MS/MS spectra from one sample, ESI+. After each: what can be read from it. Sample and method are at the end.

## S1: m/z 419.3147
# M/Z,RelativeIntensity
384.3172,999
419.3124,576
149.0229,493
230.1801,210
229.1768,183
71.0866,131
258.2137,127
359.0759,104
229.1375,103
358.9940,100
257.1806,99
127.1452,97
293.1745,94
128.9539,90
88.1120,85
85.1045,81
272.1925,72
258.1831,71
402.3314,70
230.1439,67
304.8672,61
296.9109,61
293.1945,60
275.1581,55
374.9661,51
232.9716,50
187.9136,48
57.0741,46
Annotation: Best ion formula, uncertain: C26H43O4+. This spectrum alone may not be enough to confirm it. Retention 692 s.

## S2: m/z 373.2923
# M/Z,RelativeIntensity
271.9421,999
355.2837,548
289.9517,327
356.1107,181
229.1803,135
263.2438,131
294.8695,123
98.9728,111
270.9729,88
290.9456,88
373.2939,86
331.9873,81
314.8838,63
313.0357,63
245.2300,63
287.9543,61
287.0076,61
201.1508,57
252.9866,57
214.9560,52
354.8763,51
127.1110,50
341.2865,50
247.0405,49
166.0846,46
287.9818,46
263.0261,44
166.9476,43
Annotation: Best ion formula, uncertain: C21H41O5+. Retention 702 s.

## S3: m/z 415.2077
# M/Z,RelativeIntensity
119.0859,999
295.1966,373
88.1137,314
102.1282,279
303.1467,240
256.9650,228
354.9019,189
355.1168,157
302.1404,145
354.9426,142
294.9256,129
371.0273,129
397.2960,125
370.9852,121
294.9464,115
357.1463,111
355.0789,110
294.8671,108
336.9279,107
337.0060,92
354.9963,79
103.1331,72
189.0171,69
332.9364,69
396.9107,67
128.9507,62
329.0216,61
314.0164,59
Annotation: Small ions: 119.0859 C9H11+, 102.1282 C6H16N+. No confident formula. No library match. Retention 704 s.

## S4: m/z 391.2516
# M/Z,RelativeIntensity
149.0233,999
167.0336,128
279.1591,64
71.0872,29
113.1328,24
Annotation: Formula candidates: C20H39O5S+, score 0.18. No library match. Retention 737 s.

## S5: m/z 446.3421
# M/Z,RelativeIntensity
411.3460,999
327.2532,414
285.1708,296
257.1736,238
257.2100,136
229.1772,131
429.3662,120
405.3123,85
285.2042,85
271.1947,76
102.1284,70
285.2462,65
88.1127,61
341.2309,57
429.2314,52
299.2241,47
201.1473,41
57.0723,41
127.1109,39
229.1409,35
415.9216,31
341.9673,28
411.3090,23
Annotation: Small ions: 102.1284 C6H16N+, 88.1127 C5H14N+. No confident formula. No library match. Retention 765 s.

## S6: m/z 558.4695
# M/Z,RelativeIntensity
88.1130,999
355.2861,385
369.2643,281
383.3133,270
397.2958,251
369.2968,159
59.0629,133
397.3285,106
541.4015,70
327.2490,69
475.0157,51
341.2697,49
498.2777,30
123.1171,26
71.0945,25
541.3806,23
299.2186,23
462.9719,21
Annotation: Best ion formula, uncertain: C32H64NO6+. Retention 833 s.
Annotated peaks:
m/z 341.2697 C20H37O4+
m/z 355.2861 C21H39O4+
m/z 383.3133 C23H43O4+

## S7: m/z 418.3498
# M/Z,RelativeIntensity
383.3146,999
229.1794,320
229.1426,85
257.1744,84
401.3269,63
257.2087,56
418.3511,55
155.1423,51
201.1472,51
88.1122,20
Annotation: Precursor loses H2O + NH3 to 383.3146. Formula candidates: C23H48NO5+, score 0.43. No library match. Retention 847 s.

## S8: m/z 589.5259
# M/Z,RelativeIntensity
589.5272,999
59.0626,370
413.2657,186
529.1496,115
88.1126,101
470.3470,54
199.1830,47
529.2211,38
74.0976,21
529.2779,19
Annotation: Small ions: 88.1126 C5H14N+, 74.0976 C4H12N+. No confident formula. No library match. Retention 987 s.

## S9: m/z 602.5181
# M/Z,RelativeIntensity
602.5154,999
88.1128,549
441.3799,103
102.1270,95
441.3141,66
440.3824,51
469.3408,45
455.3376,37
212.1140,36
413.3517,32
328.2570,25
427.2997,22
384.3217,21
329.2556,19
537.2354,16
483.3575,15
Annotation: Small ions: 102.1270 C6H16N+, 88.1128 C5H14N+. No confident formula. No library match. Retention 1005 s.

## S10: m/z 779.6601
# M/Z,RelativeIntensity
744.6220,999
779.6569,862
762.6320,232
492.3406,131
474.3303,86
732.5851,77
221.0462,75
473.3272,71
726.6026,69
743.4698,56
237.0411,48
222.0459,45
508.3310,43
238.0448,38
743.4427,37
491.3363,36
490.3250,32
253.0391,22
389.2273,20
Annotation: Precursor loses NH3 to 762.6320, H2O + NH3 to 744.6220. No confident formula. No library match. Retention 1025 s.

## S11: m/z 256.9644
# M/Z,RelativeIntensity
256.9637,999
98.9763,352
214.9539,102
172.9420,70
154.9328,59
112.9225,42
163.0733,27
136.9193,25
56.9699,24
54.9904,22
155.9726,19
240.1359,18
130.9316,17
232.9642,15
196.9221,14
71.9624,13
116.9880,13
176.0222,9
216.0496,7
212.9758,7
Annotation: Likely inorganic or metal-containing ion. Retention 1080 s.

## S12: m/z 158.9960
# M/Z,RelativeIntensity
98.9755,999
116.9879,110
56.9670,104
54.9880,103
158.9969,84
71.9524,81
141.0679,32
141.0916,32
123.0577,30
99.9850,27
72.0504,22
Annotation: Likely inorganic or metal-containing ion. Retention 1081 s.

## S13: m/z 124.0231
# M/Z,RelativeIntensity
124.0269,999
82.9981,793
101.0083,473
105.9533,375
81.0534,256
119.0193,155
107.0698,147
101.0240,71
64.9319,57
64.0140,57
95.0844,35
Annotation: No confident formula. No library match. Retention 1104 s.

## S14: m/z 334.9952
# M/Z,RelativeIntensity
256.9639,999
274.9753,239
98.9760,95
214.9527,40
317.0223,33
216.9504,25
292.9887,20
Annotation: Likely inorganic or metal-containing ion. Retention 1112 s.

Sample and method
Organism or sample type: Homo sapiens
Material: vitreous body
Clinical group: epiretinal membrane
Method: positive mode
Study: Metabolomics Workbench ST000699 - GNPS - Human vitreous amino acid & lipid analysis
